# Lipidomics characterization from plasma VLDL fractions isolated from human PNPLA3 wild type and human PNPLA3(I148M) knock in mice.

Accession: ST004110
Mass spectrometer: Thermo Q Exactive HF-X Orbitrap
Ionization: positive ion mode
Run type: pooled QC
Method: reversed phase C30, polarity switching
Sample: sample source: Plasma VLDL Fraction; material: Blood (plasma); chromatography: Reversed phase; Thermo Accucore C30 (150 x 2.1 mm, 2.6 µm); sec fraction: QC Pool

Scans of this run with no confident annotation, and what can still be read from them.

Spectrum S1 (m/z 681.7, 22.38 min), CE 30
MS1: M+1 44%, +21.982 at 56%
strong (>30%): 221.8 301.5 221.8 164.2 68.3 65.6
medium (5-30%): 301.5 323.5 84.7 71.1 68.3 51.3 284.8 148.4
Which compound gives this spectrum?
Ion formula C42H85N2O4+; adduct and structure open. A better scan would help confirm this.

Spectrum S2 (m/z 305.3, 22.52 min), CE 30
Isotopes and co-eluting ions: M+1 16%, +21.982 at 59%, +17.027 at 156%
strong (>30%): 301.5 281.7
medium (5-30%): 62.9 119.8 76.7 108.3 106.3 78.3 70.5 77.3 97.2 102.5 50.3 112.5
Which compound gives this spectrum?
Ion formula C17H37O4+; adduct and structure open. A better scan would help confirm this.

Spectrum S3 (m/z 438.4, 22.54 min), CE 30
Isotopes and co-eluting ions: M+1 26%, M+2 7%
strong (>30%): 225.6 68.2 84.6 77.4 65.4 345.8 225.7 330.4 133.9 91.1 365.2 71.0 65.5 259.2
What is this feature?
Ion formula C23H52NO6+; adduct and structure open. A better scan would help confirm this.

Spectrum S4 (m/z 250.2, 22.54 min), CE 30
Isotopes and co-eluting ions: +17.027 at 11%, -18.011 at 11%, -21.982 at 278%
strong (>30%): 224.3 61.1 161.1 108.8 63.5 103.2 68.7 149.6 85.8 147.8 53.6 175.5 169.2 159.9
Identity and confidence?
Ion formula C13H25NNaO2+; adduct and structure open. Another ion of the same compound would help confirm this.

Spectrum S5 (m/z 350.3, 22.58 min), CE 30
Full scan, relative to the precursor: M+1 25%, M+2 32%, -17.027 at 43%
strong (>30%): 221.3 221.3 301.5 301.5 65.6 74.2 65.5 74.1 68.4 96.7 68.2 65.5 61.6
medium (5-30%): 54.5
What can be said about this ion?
Ion formula C19H44NO4+; adduct and structure open. A better scan would help confirm this.

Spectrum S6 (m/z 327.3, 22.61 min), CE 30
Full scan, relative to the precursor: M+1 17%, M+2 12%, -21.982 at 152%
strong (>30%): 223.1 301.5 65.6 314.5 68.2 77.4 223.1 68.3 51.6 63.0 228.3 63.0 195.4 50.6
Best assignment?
Tentative composition C17H36NaO4+. Another ion of the same compound would help confirm this.

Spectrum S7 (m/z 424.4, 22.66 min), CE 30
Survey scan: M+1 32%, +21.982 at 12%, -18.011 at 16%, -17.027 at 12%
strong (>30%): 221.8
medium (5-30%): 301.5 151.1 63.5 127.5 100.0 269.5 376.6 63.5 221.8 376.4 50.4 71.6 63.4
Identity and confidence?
Ion formula C22H50NO6+; adduct and structure open. A better scan would help confirm this.

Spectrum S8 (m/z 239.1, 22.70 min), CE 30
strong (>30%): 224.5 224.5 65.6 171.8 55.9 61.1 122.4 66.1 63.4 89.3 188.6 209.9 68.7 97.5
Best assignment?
Ion formula C10H23O6+; adduct and structure open. A better scan would help confirm this. The spectrum may be mixed.

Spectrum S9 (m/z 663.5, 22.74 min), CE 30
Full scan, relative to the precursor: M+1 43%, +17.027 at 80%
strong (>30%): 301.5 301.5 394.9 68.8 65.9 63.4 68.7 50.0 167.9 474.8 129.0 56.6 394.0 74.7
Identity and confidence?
Tentative composition C42H64O4P+. A better scan would help confirm this.

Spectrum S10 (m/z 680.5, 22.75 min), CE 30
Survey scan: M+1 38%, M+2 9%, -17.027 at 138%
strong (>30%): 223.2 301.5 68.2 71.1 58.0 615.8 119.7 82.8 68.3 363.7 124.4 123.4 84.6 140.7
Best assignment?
Tentative composition C42H67NO4P+. Another ion of the same compound would help confirm this.

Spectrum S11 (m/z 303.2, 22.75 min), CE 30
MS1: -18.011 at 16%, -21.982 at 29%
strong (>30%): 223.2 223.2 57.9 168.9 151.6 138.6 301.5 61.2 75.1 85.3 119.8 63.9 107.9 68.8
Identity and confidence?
Ion formula C15H27O6+; adduct and structure open. A better scan would help confirm this.

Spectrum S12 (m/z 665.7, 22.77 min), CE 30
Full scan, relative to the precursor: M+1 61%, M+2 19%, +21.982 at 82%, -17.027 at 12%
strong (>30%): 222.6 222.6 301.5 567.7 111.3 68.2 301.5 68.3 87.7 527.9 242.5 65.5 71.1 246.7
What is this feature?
Tentative composition C42H85N2O3+. A better scan would help confirm this.

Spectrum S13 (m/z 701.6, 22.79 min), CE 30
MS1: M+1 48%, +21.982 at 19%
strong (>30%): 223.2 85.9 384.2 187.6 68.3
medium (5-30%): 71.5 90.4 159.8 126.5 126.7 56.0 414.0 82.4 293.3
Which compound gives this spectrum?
Tentative composition C42H82N2NaO4+. Another ion of the same compound would help confirm this.

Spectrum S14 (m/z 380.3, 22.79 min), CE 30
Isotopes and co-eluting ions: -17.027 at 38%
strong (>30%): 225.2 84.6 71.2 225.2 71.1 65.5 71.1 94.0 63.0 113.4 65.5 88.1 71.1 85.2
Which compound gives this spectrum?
Tentative composition C20H46NO5+. A better scan would help confirm this.

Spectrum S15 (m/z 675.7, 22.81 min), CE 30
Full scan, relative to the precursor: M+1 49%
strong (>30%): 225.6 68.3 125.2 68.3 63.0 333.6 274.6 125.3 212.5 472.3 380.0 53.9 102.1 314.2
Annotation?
Tentative composition C44H87N2O2+. Another ion of the same compound would help confirm this.
